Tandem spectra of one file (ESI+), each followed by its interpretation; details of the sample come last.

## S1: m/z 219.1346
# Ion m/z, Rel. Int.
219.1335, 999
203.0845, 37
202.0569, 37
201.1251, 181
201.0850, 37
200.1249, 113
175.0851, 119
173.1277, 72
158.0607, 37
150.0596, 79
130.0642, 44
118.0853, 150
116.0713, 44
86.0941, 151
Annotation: Ion formula probably C9H19N2O4+. Elutes at 0.6 min.

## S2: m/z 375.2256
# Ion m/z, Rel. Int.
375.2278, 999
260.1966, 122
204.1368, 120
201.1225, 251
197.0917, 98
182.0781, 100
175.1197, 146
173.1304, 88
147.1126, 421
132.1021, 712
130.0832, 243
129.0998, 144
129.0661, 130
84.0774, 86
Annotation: Fragments with one fitting formula: 147.1126 C6H15N2O2+, 132.1021 C6H14NO2+. Elutes at 0.6 min.

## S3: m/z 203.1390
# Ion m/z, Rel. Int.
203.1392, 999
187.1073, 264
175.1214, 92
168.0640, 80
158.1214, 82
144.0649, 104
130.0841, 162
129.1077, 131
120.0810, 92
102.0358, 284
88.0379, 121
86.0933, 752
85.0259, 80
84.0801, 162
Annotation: Ion formula probably C9H19N2O3+. Elutes at 0.7 min.

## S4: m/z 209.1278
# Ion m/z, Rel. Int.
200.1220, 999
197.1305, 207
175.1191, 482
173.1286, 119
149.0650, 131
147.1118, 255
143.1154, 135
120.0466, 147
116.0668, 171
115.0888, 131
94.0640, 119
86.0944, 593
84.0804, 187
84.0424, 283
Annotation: Fragments with one fitting formula: 84.0804 C5H10N+. Elutes at 0.7 min.

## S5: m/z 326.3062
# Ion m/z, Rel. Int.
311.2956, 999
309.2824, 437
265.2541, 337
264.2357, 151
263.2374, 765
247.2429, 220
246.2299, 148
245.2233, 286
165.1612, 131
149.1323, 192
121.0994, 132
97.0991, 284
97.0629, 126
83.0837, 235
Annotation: The ion is C20H40NO2+. This scan alone may not settle the call. Elutes at 0.7 min.

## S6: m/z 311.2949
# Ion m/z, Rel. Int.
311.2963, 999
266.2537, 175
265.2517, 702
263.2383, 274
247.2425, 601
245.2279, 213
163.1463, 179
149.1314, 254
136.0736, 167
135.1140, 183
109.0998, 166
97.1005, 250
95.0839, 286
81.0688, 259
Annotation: Mass differences fit C2H6O to 265.2517. Fragments with one fitting formula: 97.1005 C7H13+. Elutes at 0.7 min.

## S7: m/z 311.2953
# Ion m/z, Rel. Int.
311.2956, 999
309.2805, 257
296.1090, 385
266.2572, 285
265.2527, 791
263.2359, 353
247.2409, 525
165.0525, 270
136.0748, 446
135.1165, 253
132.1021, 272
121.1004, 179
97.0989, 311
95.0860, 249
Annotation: The ion is C20H39O2+. This scan alone may not settle the call. Elutes at 0.6 min.

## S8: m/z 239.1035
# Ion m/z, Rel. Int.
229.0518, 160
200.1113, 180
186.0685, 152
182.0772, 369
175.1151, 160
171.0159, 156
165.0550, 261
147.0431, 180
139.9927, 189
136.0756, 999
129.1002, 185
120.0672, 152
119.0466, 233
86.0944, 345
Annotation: Fragments with one fitting formula: 136.0756 C8H10NO+. Elutes at 0.7 min.

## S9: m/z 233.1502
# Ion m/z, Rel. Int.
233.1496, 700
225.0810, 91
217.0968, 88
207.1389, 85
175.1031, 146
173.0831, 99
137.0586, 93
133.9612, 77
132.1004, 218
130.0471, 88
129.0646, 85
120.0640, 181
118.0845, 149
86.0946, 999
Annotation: Ion formula probably C10H21N2O4+. Elutes at 0.6 min.

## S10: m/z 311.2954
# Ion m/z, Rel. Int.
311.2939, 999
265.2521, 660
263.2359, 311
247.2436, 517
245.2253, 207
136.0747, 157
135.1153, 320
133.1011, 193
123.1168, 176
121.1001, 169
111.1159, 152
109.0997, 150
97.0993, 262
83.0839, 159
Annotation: Mass differences fit C2H6O to 265.2521. Fragments with one fitting formula: 123.1168 C9H15+, 111.1159 C8H15+. Elutes at 0.7 min.

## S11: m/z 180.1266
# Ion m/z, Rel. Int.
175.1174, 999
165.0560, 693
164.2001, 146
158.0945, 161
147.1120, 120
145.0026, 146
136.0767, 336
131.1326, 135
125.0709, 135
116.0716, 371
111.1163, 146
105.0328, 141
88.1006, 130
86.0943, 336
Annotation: Fragments with one fitting formula: 125.0709 C6H9N2O+, 111.1163 C8H15+. Elutes at 0.8 min.

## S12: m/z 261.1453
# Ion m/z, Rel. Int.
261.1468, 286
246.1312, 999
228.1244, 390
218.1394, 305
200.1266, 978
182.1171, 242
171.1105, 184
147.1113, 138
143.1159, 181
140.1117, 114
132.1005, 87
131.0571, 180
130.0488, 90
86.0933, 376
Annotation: The ion is C11H21N2O5+. This scan alone may not settle the call. Elutes at 0.8 min.

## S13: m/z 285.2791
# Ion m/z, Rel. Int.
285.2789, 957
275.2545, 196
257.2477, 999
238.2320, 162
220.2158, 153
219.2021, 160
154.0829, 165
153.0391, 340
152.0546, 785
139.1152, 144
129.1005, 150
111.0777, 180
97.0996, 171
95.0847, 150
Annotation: Mass differences fit C2H4 to 257.2477. Elutes at 0.7 min.

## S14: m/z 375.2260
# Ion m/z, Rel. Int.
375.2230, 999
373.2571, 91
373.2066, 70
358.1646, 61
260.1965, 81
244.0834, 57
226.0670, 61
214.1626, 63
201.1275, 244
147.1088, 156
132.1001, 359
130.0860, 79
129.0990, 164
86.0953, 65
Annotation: Ion formula probably C16H31N4O6+. This scan alone may not settle the call. Elutes at 0.6 min.

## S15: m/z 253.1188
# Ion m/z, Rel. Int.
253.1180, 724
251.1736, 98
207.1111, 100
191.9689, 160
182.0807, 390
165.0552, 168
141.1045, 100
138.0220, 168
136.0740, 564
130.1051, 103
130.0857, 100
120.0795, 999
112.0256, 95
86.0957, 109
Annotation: Ion formula probably C12H17N2O4+. Elutes at 0.7 min.

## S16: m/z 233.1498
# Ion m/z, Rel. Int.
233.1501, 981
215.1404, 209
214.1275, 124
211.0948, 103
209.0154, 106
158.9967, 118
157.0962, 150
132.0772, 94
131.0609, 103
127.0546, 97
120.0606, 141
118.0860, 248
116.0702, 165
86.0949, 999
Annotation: Likely formula C10H20N2O4 ([M+H]+, ion C10H21N2O4+). Elutes at 0.6 min.

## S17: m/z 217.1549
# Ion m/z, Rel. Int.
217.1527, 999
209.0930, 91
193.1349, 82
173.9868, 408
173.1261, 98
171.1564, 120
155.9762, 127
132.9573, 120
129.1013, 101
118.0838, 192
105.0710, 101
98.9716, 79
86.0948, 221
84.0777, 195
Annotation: Ion formula probably C10H21N2O3+. This scan alone may not settle the call. Elutes at 0.7 min.

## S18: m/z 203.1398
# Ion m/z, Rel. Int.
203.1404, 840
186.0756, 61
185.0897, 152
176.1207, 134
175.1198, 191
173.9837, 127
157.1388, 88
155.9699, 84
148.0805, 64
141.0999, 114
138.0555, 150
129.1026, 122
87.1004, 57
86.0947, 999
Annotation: Fragments with one fitting formula: 129.1026 C6H13N2O+. Elutes at 0.7 min.

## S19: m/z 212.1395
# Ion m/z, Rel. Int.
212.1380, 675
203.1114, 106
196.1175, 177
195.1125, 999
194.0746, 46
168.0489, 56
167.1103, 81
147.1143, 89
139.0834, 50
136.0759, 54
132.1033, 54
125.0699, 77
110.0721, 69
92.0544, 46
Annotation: Ion formula probably C10H18N3O2+. Elutes at 0.6 min.
Peak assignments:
125.0699 = C6H9N2O+ loss of C4H9NO
136.0759 = C8H10NO+ loss of C2H8N2O
195.1125 = C10H15N2O2+ loss of NH3
212.1380 = C10H18N3O2+ precursor

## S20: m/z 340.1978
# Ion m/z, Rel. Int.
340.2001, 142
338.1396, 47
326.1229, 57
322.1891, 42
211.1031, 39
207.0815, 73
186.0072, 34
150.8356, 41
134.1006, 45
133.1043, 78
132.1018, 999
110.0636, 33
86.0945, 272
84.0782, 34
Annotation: Fragments with one fitting formula: 132.1018 C6H14NO2+. Formula candidates: C14H30NO8+ (26% of fragment height). Elutes at 0.6 min.

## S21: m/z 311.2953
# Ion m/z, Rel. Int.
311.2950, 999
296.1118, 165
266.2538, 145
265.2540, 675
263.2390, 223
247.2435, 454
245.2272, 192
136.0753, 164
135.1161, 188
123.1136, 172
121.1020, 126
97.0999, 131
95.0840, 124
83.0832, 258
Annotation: The ion is C20H39O2+. Possibly formed in the source. Elutes at 0.7 min.

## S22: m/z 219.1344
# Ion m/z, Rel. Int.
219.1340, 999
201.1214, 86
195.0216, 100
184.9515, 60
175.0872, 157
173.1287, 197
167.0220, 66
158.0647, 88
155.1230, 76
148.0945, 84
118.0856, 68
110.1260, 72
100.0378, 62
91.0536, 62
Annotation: Ion formula probably C9H19N2O4+. Elutes at 0.6 min.

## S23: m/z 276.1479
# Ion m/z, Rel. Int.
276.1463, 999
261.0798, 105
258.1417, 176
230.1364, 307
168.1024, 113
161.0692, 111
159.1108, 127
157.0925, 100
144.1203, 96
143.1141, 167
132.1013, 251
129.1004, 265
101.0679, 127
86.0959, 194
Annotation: Fragments with one fitting formula: 168.1024 C9H14NO2+, 86.0959 C5H12N+. Elutes at 0.6 min.

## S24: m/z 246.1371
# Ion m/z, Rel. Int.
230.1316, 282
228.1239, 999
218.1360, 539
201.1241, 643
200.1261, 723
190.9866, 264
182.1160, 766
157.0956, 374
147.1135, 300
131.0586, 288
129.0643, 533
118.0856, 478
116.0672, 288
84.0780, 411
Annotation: Unknown. Elutes at 0.7 min.

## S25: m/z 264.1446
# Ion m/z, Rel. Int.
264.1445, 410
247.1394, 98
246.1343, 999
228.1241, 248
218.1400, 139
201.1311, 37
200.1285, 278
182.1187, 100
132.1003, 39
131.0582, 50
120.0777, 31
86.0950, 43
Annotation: The ion is C11H22NO6+. This scan alone may not settle the call. Elutes at 0.7 min.
Peak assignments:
200.1285 = C10H18NO3+ loss of CH2O2 + H2O
246.1343 = C11H20NO5+ loss of H2O
264.1445 = C11H22NO6+ precursor

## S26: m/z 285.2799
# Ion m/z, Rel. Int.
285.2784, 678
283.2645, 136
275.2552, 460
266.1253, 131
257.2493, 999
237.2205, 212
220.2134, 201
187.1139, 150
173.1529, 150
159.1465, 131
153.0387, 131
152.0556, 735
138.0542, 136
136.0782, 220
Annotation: Ion formula probably C18H37O2+. This scan alone may not settle the call. Much of the strong signal is not assigned to this ion. Elutes at 0.7 min.

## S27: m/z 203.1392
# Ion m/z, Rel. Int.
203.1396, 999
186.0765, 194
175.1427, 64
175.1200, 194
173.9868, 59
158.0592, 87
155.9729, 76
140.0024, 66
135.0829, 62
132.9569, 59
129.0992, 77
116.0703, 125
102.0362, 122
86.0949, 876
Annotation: The ion is C9H19N2O3+. This scan alone may not settle the call. Elutes at 0.7 min.

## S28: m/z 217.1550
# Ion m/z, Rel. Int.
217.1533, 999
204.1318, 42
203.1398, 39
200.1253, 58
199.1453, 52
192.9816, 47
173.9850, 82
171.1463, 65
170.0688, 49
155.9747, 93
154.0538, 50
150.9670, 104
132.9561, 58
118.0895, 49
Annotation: Ion formula probably C10H21N2O3+. This scan alone may not settle the call. Elutes at 0.7 min.

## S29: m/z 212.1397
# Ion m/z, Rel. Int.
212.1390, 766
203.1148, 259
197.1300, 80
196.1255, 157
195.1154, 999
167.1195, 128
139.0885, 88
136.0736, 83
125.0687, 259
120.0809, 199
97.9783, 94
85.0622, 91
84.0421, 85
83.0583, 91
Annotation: The ion is C10H18N3O2+. This scan alone may not settle the call. Elutes at 0.7 min.

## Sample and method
Source: Mus musculus
Acquired on: maXis
Preparation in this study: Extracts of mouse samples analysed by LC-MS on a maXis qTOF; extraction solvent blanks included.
Genotype: Iga knockout
Model: MUP-uPA
Project: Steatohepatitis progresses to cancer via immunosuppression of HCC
Tags: HCC, NAFLD, NASH
